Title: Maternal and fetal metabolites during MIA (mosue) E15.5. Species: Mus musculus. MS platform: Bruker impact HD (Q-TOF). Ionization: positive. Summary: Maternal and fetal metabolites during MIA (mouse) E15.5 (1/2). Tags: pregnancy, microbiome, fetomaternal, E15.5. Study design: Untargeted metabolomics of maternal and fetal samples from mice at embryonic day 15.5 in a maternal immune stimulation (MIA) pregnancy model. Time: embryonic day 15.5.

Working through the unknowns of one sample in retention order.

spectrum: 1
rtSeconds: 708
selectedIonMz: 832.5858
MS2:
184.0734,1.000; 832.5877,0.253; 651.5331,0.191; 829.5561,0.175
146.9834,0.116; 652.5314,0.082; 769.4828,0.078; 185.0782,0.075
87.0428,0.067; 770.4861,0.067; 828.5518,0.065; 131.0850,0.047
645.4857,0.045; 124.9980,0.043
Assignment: Likely formula C48H82NO8P ([M+H]+, ion C48H83NO8P+). Class: Glycerophospholipids.
Assigned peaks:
131.0850: C10H11+
146.9834: C4H4O4P+
184.0734: C5H15NO4P+
645.4857: C36H70O7P+
832.5877: C48H83NO8P+ (precursor)

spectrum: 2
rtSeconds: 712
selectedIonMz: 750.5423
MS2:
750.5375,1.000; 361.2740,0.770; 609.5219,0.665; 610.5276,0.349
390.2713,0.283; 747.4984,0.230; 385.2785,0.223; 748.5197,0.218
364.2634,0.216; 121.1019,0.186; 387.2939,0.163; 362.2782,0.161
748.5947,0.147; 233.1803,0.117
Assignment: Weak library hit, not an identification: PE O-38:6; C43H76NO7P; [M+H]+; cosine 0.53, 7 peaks. No confident formula. Neutral losses: C2H8NO4P to 609.5219. Low-mass fragments fit 121.1019 C9H13+.

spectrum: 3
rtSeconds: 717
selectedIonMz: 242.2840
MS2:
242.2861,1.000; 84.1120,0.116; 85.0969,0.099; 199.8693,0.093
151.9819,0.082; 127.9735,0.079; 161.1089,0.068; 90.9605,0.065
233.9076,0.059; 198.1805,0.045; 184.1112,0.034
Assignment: Best ion formula, uncertain: C16H36N+.

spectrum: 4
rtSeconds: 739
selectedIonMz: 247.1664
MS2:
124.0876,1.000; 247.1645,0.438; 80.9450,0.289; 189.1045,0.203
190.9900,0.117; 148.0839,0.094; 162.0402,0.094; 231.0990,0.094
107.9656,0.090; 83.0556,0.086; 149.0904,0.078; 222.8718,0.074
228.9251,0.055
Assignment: Best ion formula, uncertain: C12H19N6+.
Assigned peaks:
124.0876: C6H10N3+
247.1645: C12H19N6+ (precursor)

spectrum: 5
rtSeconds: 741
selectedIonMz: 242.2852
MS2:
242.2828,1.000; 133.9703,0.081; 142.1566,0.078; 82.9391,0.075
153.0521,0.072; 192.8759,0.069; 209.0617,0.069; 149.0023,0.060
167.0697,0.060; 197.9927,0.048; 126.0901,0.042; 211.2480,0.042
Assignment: Best ion formula, uncertain: C16H36N+. A better scan would help confirm this.

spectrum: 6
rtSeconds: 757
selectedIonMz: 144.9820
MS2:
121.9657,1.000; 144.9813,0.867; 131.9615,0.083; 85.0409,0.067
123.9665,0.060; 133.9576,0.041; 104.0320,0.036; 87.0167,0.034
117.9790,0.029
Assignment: Reads as inorganic or metal-containing ion.

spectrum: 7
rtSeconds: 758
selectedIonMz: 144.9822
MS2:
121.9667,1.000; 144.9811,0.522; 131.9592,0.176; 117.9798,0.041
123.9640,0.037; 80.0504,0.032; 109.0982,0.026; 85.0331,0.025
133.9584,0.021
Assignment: Reads as inorganic or metal-containing ion.

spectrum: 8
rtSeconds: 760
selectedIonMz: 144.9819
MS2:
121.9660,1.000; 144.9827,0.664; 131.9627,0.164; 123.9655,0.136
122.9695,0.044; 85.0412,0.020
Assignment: Reads as inorganic or metal-containing ion.

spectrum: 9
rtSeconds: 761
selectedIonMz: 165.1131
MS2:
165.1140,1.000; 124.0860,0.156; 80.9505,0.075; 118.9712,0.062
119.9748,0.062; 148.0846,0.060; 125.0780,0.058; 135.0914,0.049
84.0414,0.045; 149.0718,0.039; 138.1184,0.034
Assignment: Best ion formula, uncertain: C8H13N4+.

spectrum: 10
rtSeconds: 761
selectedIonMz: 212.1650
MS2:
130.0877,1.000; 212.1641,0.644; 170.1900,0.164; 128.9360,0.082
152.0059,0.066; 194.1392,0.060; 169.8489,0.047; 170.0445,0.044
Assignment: Composition C12H22NO2+; not identified further. A better scan would help confirm this.

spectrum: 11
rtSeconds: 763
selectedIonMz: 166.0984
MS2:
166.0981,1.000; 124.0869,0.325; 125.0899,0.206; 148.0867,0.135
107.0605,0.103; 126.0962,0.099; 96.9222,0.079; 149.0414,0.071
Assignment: Best ion formula, uncertain: C8H12N3O+.
Assigned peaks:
107.0605: C6H7N2+ loss of C2H5NO
124.0869: C6H10N3+ loss of C2H2O
148.0867: C8H10N3+ loss of H2O
166.0981: C8H12N3O+ (precursor)
Ranked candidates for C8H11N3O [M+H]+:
19% N-(4,6-dimethylpyrimidin-2-yl)acetamide, CC(=O)Nc1nc(C)cc(C)n1
81% other

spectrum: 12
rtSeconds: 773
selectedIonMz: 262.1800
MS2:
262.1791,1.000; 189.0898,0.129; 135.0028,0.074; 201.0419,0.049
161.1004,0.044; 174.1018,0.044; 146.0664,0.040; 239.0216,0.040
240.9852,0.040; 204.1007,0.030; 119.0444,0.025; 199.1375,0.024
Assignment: Best ion formula, uncertain: C16H24NO2+.

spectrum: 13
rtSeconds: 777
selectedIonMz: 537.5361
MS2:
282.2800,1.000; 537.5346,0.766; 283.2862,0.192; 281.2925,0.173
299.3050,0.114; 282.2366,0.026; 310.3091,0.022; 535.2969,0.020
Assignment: Tentatively N-[2-(hexadecanoylamino)ethyl]hexadecanamide, CCCCCCCCCCCCCCCC(=O)NCCNC(=O)CCCCCCCCCCCCCCC or a related isomer (C34H68N2O2, [M+H]+). Class: Fatty Acyls. A better scan would help confirm this.
Assigned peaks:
282.2800: C18H36NO+
299.3050: C18H39N2O+
537.5346: C34H69N2O2+ (precursor)
Ranked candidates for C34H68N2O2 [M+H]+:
64% N-[2-(hexadecanoylamino)ethyl]hexadecanamide, CCCCCCCCCCCCCCCC(=O)NCCNC(=O)CCCCCCCCCCCCCCC
36% other

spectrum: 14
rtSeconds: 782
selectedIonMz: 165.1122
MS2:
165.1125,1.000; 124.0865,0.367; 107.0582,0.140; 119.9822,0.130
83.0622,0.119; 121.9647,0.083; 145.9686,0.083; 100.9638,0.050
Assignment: Best ion formula, uncertain: C8H13N4+. A better scan would help confirm this.

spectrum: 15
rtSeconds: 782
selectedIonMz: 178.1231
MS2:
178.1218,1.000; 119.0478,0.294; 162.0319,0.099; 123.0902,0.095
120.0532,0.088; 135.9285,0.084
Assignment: Composition C11H16NO+; not identified further. A better scan would help confirm this.

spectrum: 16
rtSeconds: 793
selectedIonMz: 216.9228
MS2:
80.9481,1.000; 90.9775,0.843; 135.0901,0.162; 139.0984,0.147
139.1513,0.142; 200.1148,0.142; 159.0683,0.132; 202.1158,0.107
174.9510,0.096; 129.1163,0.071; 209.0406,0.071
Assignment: Reads as salt cluster ion (C2H2O4ClNa4+). A better scan would help confirm this.

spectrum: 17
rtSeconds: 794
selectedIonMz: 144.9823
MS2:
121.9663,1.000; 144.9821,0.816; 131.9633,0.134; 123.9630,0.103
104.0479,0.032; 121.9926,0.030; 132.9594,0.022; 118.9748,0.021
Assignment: Reads as inorganic or metal-containing ion.

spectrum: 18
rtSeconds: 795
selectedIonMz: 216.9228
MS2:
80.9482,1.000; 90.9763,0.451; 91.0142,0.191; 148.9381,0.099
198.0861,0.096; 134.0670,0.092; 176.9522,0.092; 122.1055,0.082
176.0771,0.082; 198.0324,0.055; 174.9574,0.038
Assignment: Reads as salt cluster ion (C2H2O4ClNa4+).

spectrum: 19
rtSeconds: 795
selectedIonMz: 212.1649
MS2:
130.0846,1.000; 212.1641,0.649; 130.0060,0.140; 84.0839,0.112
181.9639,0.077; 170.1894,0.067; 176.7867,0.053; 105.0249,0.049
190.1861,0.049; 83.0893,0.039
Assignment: Best ion formula, uncertain: C12H22NO2+. A better scan would help confirm this. Much of the strong signal is not assigned to this ion.

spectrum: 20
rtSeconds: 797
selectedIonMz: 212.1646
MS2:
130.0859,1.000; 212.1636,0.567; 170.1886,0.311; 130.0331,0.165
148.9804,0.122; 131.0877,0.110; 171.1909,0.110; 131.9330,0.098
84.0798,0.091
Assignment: Composition C12H22NO2+; not identified further. A better scan would help confirm this.
Assigned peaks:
84.0798: C5H10N+
130.0859: C6H12NO2+ loss of C6H10
212.1636: C12H22NO2+ (precursor)
Ranked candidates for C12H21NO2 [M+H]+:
22% 1-cyclohexylpiperidine-2-carboxylic acid, O=C(O)C1CCCCN1C1CCCCC1
18% 1-(cyclohexylamino)cyclopentane-1-carboxylic acid, O=C(O)C1(NC2CCCCC2)CCCC1
4% cyclohexyl piperidine-2-carboxylate, O=C(OC1CCCCC1)C1CCCCN1
56% other

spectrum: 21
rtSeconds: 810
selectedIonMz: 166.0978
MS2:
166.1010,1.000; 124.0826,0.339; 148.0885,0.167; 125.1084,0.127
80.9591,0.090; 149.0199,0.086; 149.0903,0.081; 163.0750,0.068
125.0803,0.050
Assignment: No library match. No confident formula. Neutral losses: H2O to 148.0885.

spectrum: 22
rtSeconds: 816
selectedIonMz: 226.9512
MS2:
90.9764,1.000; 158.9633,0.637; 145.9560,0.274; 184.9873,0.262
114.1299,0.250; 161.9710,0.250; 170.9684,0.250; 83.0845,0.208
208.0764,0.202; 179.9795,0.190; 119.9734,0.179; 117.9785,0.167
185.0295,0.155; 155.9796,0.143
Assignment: Reads as inorganic or metal-containing ion. A better scan would help confirm this.

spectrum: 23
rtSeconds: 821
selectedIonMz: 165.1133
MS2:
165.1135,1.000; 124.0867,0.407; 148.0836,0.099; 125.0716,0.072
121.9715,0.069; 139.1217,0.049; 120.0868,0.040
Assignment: Best ion formula, uncertain: C8H13N4+. The call may need more than this one scan.
Assigned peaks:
124.0867: C6H10N3+ loss of C2H3N
165.1135: C8H13N4+ (precursor)

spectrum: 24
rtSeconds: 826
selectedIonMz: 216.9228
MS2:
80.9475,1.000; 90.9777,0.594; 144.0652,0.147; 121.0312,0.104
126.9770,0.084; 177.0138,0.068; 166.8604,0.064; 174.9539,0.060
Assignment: Reads as salt cluster ion (C2H2O4ClNa4+). A better scan would help confirm this.

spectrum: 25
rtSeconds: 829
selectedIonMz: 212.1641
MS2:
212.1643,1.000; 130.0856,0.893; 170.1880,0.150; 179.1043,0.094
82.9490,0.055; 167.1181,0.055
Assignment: Likely formula C12H21NO2 ([M+H]+, ion C12H22NO2+). A better scan would help confirm this.
Assigned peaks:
130.0856: C6H12NO2+ loss of C6H10
212.1643: C12H22NO2+ (precursor)
Ranked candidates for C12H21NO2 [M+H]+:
13% 1-(cyclohexylamino)cyclopentane-1-carboxylic acid, O=C(O)C1(NC2CCCCC2)CCCC1
4% cyclohexyl piperidine-2-carboxylate, O=C(OC1CCCCC1)C1CCCCN1
3% cyclohexyl piperidine-1-carboxylate, O=C(OC1CCCCC1)N1CCCCC1
80% other

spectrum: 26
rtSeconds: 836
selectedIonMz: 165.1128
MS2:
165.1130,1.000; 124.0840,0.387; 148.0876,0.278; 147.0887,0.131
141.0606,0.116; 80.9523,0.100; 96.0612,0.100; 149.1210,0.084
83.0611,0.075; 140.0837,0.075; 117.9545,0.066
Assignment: Best ion formula, uncertain: C8H13N4+. The call may need more than this one scan.

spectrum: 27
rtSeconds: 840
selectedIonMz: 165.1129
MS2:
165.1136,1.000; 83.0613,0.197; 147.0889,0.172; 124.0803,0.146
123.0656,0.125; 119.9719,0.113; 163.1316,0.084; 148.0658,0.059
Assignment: Best ion formula, uncertain: C8H13N4+. A better scan would help confirm this.

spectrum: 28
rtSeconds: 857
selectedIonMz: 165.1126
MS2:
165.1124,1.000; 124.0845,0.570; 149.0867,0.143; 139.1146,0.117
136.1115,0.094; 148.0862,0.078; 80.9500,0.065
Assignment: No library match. No confident formula. Neutral losses: NH3 to 148.0862. Low-mass fragments fit 136.1115 C9H14N+.

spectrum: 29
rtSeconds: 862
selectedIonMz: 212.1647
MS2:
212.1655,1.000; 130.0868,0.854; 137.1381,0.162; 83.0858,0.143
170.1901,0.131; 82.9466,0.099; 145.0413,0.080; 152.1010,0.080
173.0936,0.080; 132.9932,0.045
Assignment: Likely formula C12H21NO2 ([M+H]+, ion C12H22NO2+). A better scan would help confirm this.
Assigned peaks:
83.0858: C6H11+
130.0868: C6H12NO2+ loss of C6H10
212.1655: C12H22NO2+ (precursor)
Ranked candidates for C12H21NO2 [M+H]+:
13% 1-(cyclohexylamino)cyclopentane-1-carboxylic acid, O=C(O)C1(NC2CCCCC2)CCCC1
4% cyclohexyl piperidine-2-carboxylate, O=C(OC1CCCCC1)C1CCCCN1
3% cyclohexyl piperidine-1-carboxylate, O=C(OC1CCCCC1)N1CCCCC1
80% other
